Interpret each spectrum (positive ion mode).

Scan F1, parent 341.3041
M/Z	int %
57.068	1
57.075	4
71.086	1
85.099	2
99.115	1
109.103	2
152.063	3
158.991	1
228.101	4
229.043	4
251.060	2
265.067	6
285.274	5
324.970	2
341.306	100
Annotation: Best ion formula, uncertain: C21H41O3+. It comes off at 225 s.

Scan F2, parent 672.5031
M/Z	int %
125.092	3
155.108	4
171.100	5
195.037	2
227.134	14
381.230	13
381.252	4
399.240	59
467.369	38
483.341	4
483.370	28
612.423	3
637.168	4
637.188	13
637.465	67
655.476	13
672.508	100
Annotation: Best ion formula, uncertain: C37H70NO9+. It comes off at 216 s.
Annotated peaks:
  399.240: C21H35O7+
  483.370: C28H51O6+ (C9H19NO3 lost)
  637.465: C37H65O8+ (H2O + NH3 lost)
  655.476: C37H67O9+ (NH3 lost)
  672.508: C37H70NO9+ precursor

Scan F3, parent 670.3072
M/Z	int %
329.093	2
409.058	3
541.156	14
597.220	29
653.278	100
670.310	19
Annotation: No confident formula. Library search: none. It comes off at 226 s.

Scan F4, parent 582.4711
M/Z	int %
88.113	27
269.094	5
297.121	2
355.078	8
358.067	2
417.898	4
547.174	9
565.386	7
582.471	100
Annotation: Best ion formula, uncertain: C34H64NO6+. A better scan would help confirm this. It comes off at 234 s.

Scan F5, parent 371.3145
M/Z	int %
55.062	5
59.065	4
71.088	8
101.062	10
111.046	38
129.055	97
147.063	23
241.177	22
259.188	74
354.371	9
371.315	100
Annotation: Best ion formula, uncertain: C22H43O4+. A better scan would help confirm this. It comes off at 255 s.

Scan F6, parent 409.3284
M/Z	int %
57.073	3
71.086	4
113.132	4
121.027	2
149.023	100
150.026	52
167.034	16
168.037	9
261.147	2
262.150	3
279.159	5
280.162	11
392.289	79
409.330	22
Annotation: Best ion formula, uncertain: C23H46NaO4+. This ion alone may not settle the call. It comes off at 245 s.

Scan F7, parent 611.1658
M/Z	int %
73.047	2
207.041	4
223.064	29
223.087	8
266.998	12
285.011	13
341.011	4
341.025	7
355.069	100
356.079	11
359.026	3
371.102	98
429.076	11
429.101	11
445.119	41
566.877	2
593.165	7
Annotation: Likely siloxane background ion. Estimated probability 0.95. It comes off at 235 s.

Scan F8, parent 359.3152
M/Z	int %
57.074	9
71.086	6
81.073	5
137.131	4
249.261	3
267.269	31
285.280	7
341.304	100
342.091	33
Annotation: Likely the lipid MG 18:0 (C21H42O4, [M+H]+). Estimated probability 0.74. It comes off at 225 s.
Annotated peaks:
  71.086: C5H11+
  267.269: C18H35O+ (C3H8O3 lost)
  285.280: C18H37O2+ (C3H6O2 lost)
  341.304: C21H41O3+ (H2O lost)

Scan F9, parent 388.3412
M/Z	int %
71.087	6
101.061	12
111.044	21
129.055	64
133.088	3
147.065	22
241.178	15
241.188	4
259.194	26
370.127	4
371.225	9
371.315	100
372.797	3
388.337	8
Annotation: Best ion formula, uncertain: C22H46NO4+. This ion alone may not settle the call. Estimated probability 0.87. It comes off at 255 s.
Annotated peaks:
  111.044: C6H7O2+
  129.055: C6H9O3+
  147.065: C6H11O4+
  371.315: C22H43O4+ (NH3 lost)
  388.337: C22H46NO4+ precursor

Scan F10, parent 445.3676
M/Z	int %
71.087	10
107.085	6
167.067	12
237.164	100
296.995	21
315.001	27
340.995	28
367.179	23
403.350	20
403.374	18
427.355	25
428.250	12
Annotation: Best ion formula, uncertain: C29H49O3+. It comes off at 230 s.

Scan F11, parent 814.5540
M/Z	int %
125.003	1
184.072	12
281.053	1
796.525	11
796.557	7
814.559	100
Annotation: Ion C44H81NO10P+, likely [M+H]+ of C44H80NO10P; structure open. Estimated probability 0.82. It comes off at 229 s.
Annotated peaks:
  184.072: C5H15NO4P+
  281.053: C12H11NO7+•
  796.525: C44H77O10P+•
  814.559: C44H81NO10P+ precursor

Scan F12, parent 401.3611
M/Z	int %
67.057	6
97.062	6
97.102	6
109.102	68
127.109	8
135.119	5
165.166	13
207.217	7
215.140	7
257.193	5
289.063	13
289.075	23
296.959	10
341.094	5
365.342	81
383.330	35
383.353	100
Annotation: Mass differences fit 2 H2O to 365.342. Ranked ion formulas (unconfirmed): C24H49O4+ 0.91. The first would be C24H48O4 as [M+H]+. Under C24H49O4+: assigned ions: 383.353 C24H47O3+, 365.342 C24H45O2+, 109.102 C8H13+. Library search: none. It comes off at 223 s.

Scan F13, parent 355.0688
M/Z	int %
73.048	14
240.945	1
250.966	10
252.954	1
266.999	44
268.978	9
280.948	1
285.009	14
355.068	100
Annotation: Likely siloxane background ion. Estimated probability 0.95. It comes off at 237 s.

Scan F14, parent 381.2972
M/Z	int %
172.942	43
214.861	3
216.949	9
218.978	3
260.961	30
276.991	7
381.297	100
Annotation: Composition C21H42NaO4+; not identified further. This ion alone may not settle the call. It comes off at 215 s.

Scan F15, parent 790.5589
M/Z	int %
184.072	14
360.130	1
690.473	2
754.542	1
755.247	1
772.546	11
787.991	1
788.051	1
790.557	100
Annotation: Best ion formula, uncertain: C42H81NO10P+. Class: Glycerophospholipids. Estimated probability 0.90. It comes off at 218 s.
Annotated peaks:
  184.072: C5H15NO4P+
  690.473: C36H69NO9P+ (C6H12O lost)
  772.546: C42H79NO9P+ (H2O lost)
  790.557: C42H81NO10P+ precursor

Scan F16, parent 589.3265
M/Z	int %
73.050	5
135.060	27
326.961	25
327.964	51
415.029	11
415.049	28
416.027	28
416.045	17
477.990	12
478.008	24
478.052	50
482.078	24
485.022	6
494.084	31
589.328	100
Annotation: Best ion formula, uncertain: C35H45N2O6+. This ion alone may not settle the call. Some main peaks are unassigned, so the spectrum may be mixed. It comes off at 217 s.

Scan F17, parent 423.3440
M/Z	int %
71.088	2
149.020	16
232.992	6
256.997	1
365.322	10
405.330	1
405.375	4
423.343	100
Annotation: Composition C24H48NaO4+; not identified further. This ion alone may not settle the call. It comes off at 223 s.

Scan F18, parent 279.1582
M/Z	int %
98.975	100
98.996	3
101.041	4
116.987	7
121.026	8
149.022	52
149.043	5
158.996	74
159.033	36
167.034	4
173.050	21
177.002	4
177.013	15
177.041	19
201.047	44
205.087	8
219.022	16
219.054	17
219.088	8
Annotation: Likely calcium adduct ion: CaC10H27N2O4+. Estimated probability 0.73. It comes off at 224 s.

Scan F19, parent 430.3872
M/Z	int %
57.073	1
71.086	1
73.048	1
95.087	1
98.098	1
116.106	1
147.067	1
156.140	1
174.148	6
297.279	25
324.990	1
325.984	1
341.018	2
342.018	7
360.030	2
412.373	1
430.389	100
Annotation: Ranked ion formulas (unconfirmed): C25H52NO4+ 0.84. The first would be C25H51NO4 as [M+H]+. Under C25H52NO4+: assigned ions: 297.279 C19H37O2+, 174.148 C9H20NO2+. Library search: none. It comes off at 241 s.

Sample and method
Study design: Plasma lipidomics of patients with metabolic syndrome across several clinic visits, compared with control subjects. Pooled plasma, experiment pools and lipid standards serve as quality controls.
Run type: pooled QC
Title: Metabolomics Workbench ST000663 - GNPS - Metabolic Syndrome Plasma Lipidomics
